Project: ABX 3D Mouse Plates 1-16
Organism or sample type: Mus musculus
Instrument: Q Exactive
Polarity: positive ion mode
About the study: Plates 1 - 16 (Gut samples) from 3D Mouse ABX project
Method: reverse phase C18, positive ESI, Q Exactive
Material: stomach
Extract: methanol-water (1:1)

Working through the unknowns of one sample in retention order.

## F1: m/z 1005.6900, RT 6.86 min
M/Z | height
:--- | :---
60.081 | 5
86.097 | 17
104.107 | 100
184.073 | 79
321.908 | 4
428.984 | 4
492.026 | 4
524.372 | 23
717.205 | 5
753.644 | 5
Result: Low-mass fragments fit 104.107 C5H14NO+, 86.097 C5H12N+, 60.081 C3H10N+. Formula: undetermined. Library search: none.

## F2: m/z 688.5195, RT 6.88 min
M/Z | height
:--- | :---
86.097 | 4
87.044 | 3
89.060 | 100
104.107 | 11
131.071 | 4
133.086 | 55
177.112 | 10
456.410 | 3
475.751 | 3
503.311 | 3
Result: Likely formula C34H70O12 ([M+NH4]+, ion C34H74NO12+). Class: Organooxygen compounds. Confidence 0.87.
Peak assignments: 89.060 C4H9O2+ | 133.086 C6H13O3+ | 177.112 C8H17O4+
Possible structures for C34H70O12 [M+NH4]+ (probability): CCCCCCCCCCCCOCCOCCOCCOCCOCCOCCOCCOCCOCCOCCOCCO, p=0.36 | CCCCCCCCCCC(C)OCCOCCOCCOCCOCCOCCOCCOCCOCCOCCOCCO (in silico), p=0.04 | none of these, p=0.60

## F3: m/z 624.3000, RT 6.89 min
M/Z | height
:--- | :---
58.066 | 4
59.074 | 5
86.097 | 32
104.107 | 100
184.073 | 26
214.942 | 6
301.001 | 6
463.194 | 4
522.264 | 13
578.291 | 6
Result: Low-mass fragments fit 104.107 C5H14NO+, 86.097 C5H12N+. Formula: undetermined. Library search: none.

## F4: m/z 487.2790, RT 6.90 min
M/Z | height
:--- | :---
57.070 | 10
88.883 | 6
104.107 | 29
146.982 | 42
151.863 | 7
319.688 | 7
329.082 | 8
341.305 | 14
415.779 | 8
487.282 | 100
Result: Best ion formula, uncertain: C23H45NaO7P+. A better scan would help confirm this.

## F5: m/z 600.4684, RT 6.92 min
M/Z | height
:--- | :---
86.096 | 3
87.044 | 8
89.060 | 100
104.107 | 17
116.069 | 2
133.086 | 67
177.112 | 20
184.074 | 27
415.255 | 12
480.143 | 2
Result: [M+NH4]+ of C30H62O10; probably Polidocanol, CCCCCCCCCCCCOCCOCCOCCOCCOCCOCCOCCOCCOCCO or a near isomer. Confidence 0.86.
Peak assignments: 87.044 C4H7O2+ | 89.060 C4H9O2+ | 133.086 C6H13O3+ | 177.112 C8H17O4+ | 184.074 C9H12O4+• | 415.255 C18H39O10+
Possible structures for C30H62O10 [M+NH4]+ (probability): Polidocanol, CCCCCCCCCCCCOCCOCCOCCOCCOCCOCCOCCOCCOCCO, p=0.86 | none of these, p=0.14

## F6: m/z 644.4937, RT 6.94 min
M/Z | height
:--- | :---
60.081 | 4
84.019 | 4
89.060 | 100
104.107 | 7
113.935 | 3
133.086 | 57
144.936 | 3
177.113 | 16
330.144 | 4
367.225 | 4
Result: [M+NH4]+ of C32H66O11; a weak lead is CCCCCCCCCCCCOCCOCCOCCOCCOCCOCCOCCOCCOCCOCCO or something close to it. Class: Organooxygen compounds. Confidence 0.63.
Peak assignments: 89.060 C4H9O2+ | 133.086 C6H13O3+ | 177.113 C8H17O4+
Possible structures for C32H66O11 [M+NH4]+ (probability): CCCCCCCCCCCCOCCOCCOCCOCCOCCOCCOCCOCCOCCOCCO, p=0.63 | none of these, p=0.37

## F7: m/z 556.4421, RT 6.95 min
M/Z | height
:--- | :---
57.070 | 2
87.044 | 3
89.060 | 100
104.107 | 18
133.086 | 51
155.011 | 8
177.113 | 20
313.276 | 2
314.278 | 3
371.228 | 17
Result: [M+NH4]+ of C28H58O9; probably Octaethylene glycol monododecyl ether, CCCCCCCCCCCCOCCOCCOCCOCCOCCOCCOCCOCCO or a near isomer. Confidence 0.73.
Peak assignments: 89.060 C4H9O2+ | 133.086 C6H13O3+ | 177.113 C8H17O4+ | 371.228 C16H35O9+
Possible structures for C28H58O9 [M+NH4]+ (probability): Octaethylene glycol monododecyl ether, CCCCCCCCCCCCOCCOCCOCCOCCOCCOCCOCCOCCO, p=0.73 | none of these, p=0.27

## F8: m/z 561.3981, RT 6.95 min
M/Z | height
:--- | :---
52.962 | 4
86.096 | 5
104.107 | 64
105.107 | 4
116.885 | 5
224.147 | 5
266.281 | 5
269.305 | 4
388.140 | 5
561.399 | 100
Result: Composition C28H58NaO9+; not identified further. Another ion of the same compound would help confirm this.

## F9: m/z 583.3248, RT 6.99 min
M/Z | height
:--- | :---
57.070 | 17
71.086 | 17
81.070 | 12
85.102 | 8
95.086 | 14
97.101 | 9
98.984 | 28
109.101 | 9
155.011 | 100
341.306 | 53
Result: Probably LPI 18:0, C27H53O12P, as [M+H-H2O]+. Confidence 0.85.
Peak assignments: 57.070 C4H9+ | 71.086 C5H11+ | 81.070 C6H9+ | 85.102 C6H13+ | 95.086 C7H11+ | 97.101 C7H13+ | 98.984 H4O4P+ | 109.101 C8H13+ | 155.011 C3H8O5P+ | 341.306 C21H41O3+

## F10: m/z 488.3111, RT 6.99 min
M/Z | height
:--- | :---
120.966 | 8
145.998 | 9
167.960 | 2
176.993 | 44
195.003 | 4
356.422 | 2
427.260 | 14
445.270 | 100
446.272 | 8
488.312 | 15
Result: Probably LPE O-18:1, C23H48NO6P, as [M+Na]+. Confidence 0.72.
Peak assignments: 145.998 C2H6NNaO3P+ | 176.993 C3H7NaO5P+ | 427.260 C21H41NaO5P+ loss of C2H7NO | 445.270 C21H43NaO6P+ loss of C2H5N | 488.312 C23H48NNaO6P+ precursor

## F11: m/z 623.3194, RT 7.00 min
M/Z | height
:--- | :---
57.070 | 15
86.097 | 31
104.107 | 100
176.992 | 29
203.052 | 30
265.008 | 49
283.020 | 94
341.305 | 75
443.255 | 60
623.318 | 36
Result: Low-mass fragments fit 104.107 C5H14NO+, 86.097 C5H12N+, 57.070 C4H9+. Formula: undetermined. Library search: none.

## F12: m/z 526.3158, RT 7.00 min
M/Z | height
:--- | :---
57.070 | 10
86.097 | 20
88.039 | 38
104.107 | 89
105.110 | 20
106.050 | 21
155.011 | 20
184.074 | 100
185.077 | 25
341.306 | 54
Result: A weak lead: LPS 18:0, C24H48NO9P, [M+H]+. Confidence 0.67.
Peak assignments: 57.070 C4H9+ | 86.097 C5H12N+ | 88.039 C3H6NO2+ | 104.107 C5H14NO+ | 106.050 C3H8NO3+ | 155.011 C3H8O5P+ | 184.074 C5H15NO4P+ | 341.306 C21H41O3+

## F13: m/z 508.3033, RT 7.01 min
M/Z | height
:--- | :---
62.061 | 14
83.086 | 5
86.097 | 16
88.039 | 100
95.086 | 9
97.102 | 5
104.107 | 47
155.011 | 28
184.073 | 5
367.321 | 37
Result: Best ion formula, uncertain: C24H47NO8P+. A better scan would help confirm this. Confidence 0.79.
Peak assignments: 62.061 C2H8NO+ | 83.086 C6H11+ | 86.097 C5H12N+ | 88.039 C3H6NO2+ | 95.086 C7H11+ | 97.102 C7H13+ | 104.107 C5H14NO+ | 155.011 C3H8O5P+ | 184.073 C5H15NO4P+ | 367.321 C23H43O3+

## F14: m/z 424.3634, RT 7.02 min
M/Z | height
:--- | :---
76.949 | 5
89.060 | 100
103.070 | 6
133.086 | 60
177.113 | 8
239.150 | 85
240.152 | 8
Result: [M+NH4]+ of C22H46O6; probably Laureth-5, CCCCCCCCCCCCOCCOCCOCCOCCOCCO or a near isomer. Class: Organooxygen compounds. Confidence 0.77.
Peak assignments: 239.150 C10H23O6+
Possible structures for C22H46O6 [M+NH4]+ (probability): Laureth-5, CCCCCCCCCCCCOCCOCCOCCOCCOCCO, p=0.49 | CCCCCCCCCCC(C)OCCOCCOCCOCCOCCO, p=0.17 | CCCCCCCCCC(CC)OCCOCCOCCOCCOCCO, p=0.09 | CCCCCCCC(CCCC)OCCOCCOCCOCCOCCO, p=0.04 | none of these, p=0.21

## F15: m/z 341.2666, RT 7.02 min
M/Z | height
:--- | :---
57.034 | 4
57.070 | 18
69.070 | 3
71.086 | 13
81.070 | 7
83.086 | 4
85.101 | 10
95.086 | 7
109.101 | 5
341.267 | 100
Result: Best ion formula, uncertain: C18H38NaO4+. Another ion of the same compound would help confirm this. Confidence 0.58.
Peak assignments: 57.034 C3H5O+ | 57.070 C4H9+ | 69.070 C5H9+ | 71.086 C5H11+ | 81.070 C6H9+ | 83.086 C6H11+ | 85.101 C6H13+ | 95.086 C7H11+ | 109.101 C8H13+ | 341.267 C18H38NaO4+ precursor

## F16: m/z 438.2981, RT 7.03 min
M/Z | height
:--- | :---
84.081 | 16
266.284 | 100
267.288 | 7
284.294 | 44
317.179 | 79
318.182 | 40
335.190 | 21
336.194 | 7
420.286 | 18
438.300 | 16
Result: Probably LPE O-16:1, C21H44NO6P, as [M+H]+. A better scan would help confirm this. Confidence 0.87.
Peak assignments: 84.081 C5H10N+ | 266.284 C18H36N+ | 284.294 C18H38NO+ | 438.300 C21H45NO6P+ precursor

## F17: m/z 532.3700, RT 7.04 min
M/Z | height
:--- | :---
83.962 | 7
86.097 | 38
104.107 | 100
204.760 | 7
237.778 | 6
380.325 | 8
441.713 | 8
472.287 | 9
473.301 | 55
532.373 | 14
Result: Low-mass fragments fit 104.107 C5H14NO+, 86.097 C5H12N+. Formula: undetermined. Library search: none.

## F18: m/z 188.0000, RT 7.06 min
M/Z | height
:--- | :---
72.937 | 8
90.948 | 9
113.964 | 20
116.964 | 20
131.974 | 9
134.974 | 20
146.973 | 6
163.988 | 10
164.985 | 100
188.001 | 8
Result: Likely inorganic or metal-containing ion. Confidence 0.80.

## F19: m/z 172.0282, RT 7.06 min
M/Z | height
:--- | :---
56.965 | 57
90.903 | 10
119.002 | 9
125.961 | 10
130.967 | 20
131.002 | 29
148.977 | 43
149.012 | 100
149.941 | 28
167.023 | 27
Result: Probably not a sample metabolite as such: calcium adduct ion, CaC6H9N2Na+. Confidence 0.75.

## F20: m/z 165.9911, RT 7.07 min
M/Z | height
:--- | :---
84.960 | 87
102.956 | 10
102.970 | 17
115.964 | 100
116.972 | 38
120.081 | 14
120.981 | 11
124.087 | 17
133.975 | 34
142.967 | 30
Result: Likely inorganic or metal-containing ion. Confidence 0.80.

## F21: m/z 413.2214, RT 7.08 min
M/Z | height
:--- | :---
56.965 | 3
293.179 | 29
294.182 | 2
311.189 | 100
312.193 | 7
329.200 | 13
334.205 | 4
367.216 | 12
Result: Losses from the precursor: CH2O2 to 367.216. Candidate ion formulas, none certain: C19H33N4O4S+ (94% of fragment height). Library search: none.

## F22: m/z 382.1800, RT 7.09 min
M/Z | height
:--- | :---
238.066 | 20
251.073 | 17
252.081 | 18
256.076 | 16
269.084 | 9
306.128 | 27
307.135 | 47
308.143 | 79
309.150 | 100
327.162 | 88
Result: Probably not a sample metabolite as such: iron adduct ion, FeC16H37NO3Cl+. Confidence 0.69.

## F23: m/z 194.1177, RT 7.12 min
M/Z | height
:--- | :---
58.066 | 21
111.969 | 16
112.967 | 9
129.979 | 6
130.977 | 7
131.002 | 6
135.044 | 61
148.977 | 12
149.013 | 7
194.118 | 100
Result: Likely formula C11H16NO2 ([M]+, ion C11H16NO2+). Confidence 0.73.
Peak assignments: 58.066 C3H8N+ | 135.044 C8H7O2+ loss of C3H9N | 194.118 C11H16NO2+ precursor
Possible structures for C11H16NO2 [M]+ (probability): (4-carboxyphenyl)methyl-trimethylazanium, C[N+](C)(C)Cc1ccc(C(=O)O)cc1, p=0.51 | none of these, p=0.49

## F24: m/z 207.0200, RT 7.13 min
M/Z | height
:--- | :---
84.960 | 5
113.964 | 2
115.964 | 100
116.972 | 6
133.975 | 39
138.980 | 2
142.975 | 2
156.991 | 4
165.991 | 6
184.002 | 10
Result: Likely inorganic or metal-containing ion. A better scan would help confirm this. Confidence 0.78.

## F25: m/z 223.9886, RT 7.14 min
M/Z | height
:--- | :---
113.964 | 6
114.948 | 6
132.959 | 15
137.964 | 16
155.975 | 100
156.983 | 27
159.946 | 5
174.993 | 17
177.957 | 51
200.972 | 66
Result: Likely inorganic or metal-containing ion. Confidence 0.80.

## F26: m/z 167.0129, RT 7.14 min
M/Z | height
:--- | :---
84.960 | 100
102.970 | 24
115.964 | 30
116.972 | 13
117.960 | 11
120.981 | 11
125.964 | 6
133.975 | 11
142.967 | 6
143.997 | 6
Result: Likely inorganic or metal-containing ion. Confidence 0.80.

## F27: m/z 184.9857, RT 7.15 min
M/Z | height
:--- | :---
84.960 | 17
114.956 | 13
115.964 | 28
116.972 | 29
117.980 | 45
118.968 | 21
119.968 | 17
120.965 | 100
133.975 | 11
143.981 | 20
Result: Likely inorganic or metal-containing ion. Confidence 0.80.

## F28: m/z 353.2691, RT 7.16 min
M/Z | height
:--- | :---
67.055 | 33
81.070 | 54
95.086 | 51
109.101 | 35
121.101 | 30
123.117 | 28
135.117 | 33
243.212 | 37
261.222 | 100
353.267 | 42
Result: A weak lead: MG 18:3, C21H36O4, [M+H]+. Confidence 0.57.
Peak assignments: 67.055 C5H7+ | 81.070 C6H9+ | 95.086 C7H11+ | 109.101 C8H13+ | 121.101 C9H13+ | 123.117 C9H15+ | 135.117 C10H15+ | 243.212 C18H27+ | 261.222 C18H29O+ loss of C3H8O3 | 353.267 C21H37O4+ precursor

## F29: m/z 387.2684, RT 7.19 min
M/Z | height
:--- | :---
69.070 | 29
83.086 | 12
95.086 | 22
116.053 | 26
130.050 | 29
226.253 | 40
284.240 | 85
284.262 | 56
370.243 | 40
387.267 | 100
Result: Likely formula C20H38N2O3S ([M+H]+, ion C20H39N2O3S+). Confidence 0.91.
Peak assignments: 69.070 C5H9+ | 83.086 C6H11+ | 95.086 C7H11+ | 116.053 C5H10NS+ | 130.050 C5H8NO3+ | 226.253 C15H32N+ | 370.243 C20H36NO3S+ loss of NH3 | 387.267 C20H39N2O3S+ precursor
Possible structures for C20H38N2O3S [M+H]+ (probability): CCCCCCCCCCCCCCC1NC(C(=O)NCC(=O)O)CS1 (in silico), p=0.19 | none of these, p=0.81

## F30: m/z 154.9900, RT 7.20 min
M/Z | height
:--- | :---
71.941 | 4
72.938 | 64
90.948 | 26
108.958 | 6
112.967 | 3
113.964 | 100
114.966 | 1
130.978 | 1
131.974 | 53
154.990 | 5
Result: Likely inorganic or metal-containing ion. Confidence 0.80.

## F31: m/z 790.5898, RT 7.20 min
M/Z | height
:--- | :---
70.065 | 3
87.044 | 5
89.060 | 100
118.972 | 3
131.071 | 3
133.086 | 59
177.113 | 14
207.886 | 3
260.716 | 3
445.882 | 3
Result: Best ion formula, uncertain: C39H84NO14+. Confidence 0.58.
Peak assignments: 87.044 C4H7O2+ | 89.060 C4H9O2+ | 133.086 C6H13O3+ | 177.113 C8H17O4+
Possible structures for C39H80O14 [M+NH4]+ (probability): CCCCCCCCCCCCCOCCOCCOCCOCCOCCOCCOCCOCCOCCOCCOCCOCCOCCO, p=0.47 | none of these, p=0.53

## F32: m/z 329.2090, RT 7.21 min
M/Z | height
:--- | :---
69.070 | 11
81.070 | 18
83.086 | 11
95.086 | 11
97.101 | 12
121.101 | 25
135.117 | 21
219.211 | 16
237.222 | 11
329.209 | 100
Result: Best ion formula, uncertain: C19H30NaO3+. A better scan would help confirm this. Confidence 0.59.
Peak assignments: 69.070 C5H9+ | 81.070 C6H9+ | 83.086 C6H11+ | 95.086 C7H11+ | 97.101 C7H13+ | 121.101 C9H13+ | 135.117 C10H15+ | 219.211 C16H27+ | 237.222 C16H29O+ loss of C3HNaO2 | 329.209 C19H30NaO3+ precursor

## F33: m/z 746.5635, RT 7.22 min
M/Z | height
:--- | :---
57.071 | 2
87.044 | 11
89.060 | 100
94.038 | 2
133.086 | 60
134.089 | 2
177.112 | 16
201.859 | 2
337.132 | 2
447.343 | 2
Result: Likely formula C37H76O13 ([M+NH4]+, ion C37H80NO13+). Confidence 0.89.
Peak assignments: 87.044 C4H7O2+ | 89.060 C4H9O2+ | 133.086 C6H13O3+ | 177.112 C8H17O4+
Possible structures for C37H76O13 [M+NH4]+ (probability): CCCCCCCCCCCCCOCCOCCOCCOCCOCCOCCOCCOCCOCCOCCOCCOCCO, p=0.46 | CC(C)CCCCCCCCCCOCCOCCOCCOCCOCCOCCOCCOCCOCCOCCOCCOCCO, p=0.04 | none of these, p=0.50

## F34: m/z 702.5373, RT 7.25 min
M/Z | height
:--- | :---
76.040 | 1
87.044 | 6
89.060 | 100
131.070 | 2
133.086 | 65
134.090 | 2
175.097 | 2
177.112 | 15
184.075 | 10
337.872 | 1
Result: Likely formula C35H72O12 ([M+NH4]+, ion C35H76NO12+). Class: Organooxygen compounds. Confidence 0.84.
Peak assignments: 87.044 C4H7O2+ | 89.060 C4H9O2+ | 133.086 C6H13O3+ | 177.112 C8H17O4+
Possible structures for C35H72O12 [M+NH4]+ (probability): CCCCCCCCCCCCCOCCOCCOCCOCCOCCOCCOCCOCCOCCOCCOCCO, p=0.46 | CC(C)CCCCCCCCCCOCCOCCOCCOCCOCCOCCOCCOCCOCCOCCOCCO, p=0.04 | none of these, p=0.50
